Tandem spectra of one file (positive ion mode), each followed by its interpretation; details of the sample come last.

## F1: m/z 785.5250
123.1106: 6
195.0018: 100
233.1196: 7 "C14H17O3+"
284.8157: 9
364.2890: 7
549.4901: 6
591.5332: 13
592.5334: 13
613.5225: 9
785.5295: 16 "precursor"
Result: Ion formula probably C41H79NaO10P+. Eluted at 2.9 min.

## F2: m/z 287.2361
105.0691: 15 "C8H9+"
109.0998: 19 "C8H13+"
121.1033: 19
123.1161: 16 "C9H15+"
135.0796: 37 "C9H11O+"
171.1137: 15
187.1450: 16
269.2236: 26 "C20H29+ loss of H2O"
285.2185: 37
287.2357: 100 "precursor"
Result: Ion formula C20H31O+; adduct and structure open. (p = 0.99). Eluted at 3.1 min.

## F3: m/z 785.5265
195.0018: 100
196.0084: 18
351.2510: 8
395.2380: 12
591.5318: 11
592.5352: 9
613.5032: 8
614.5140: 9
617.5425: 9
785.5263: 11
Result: Ion formula probably C41H79NaO10P+. Eluted at 3.1 min.

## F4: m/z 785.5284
195.0027: 100 "C3H9NaO6P+"
196.0069: 11
282.8229: 7
407.3300: 7
441.2872: 9
591.5258: 13
592.5298: 7
593.5443: 8
613.4944: 12
785.5253: 18 "precursor"
Result: Ion formula probably C41H79NaO10P+. Eluted at 3.2 min.

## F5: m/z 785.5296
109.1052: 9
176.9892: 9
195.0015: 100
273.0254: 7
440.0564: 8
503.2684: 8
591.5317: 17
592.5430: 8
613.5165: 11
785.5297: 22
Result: Ion formula probably C41H79NaO10P+. Eluted at 3.2 min.

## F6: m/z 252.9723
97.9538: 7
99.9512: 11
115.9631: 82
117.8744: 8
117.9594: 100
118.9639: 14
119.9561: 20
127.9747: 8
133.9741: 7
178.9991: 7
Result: Likely inorganic or metal-containing ion. This scan alone may not settle the call. (p = 0.77). Eluted at 4.0 min.

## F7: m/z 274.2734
102.0920: 2 "C5H12NO+"
106.0857: 6 "C4H12NO2+"
179.9472: 2
212.2372: 2 "C14H30N+ loss of C2H6O2"
230.2441: 5
232.1845: 1
246.0268: 1
256.2613: 15 "C16H34NO+ loss of H2O"
257.2646: 4
274.2735: 100 "precursor"
Result: Likely formula C16H35NO2 ([M+H]+, ion C16H36NO2+). (p = 0.73). Eluted at 6.0 min.
Structure candidates, most likely first: Palmitic acid, CCCCCCCCCCCCCCCC(=O)O as [M+NH4]+, p=10%; Lauryldiethanolamine, CCCCCCCCCCCCN(CCO)CCO as [M+H]+, p=10%; something else, p=80%

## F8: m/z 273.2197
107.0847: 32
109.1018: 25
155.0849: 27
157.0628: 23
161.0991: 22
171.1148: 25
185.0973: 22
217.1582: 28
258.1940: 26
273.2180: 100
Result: Ion formula probably C19H29O+. Eluted at 6.8 min.

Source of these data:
Mass spectrometer: maXis
Study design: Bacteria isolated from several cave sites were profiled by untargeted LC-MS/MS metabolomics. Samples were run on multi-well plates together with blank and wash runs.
Run type: blank
Study: Cave Bacteria Metabolic Profiling
Tags: Cave Bacteria
